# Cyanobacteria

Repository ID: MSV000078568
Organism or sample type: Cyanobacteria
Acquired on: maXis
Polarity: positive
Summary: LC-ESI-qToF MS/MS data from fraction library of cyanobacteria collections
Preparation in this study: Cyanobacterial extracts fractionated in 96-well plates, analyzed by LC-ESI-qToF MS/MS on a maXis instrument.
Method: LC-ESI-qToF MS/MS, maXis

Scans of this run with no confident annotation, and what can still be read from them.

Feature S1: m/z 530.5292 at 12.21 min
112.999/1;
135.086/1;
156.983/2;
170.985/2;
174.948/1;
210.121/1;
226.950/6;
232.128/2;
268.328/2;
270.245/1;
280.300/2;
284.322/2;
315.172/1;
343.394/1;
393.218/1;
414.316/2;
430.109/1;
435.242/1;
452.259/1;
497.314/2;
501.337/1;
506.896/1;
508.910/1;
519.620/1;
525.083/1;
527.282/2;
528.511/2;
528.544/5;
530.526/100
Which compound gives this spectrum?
Ion formula probably C34H69NNaO+. Another ion of the same compound would help confirm this.

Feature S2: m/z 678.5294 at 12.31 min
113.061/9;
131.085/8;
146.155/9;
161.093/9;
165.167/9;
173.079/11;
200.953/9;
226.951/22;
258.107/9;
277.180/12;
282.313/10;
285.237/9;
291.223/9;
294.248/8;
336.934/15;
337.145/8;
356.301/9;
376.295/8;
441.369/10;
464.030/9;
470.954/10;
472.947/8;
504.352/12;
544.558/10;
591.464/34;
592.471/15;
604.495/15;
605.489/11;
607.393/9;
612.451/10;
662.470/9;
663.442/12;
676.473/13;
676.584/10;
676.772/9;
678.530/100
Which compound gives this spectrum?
The ion is C38H73NNaO7+. Another ion of the same compound would help confirm this.

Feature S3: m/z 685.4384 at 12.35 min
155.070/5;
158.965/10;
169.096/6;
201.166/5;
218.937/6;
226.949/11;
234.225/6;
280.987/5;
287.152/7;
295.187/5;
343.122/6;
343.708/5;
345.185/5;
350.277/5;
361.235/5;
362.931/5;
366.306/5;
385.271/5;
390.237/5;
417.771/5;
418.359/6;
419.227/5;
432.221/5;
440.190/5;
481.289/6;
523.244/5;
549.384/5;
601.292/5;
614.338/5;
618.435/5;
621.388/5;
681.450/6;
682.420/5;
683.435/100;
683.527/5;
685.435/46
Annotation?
The ion is C42H63NaO4P+. Another ion of the same compound would help confirm this.
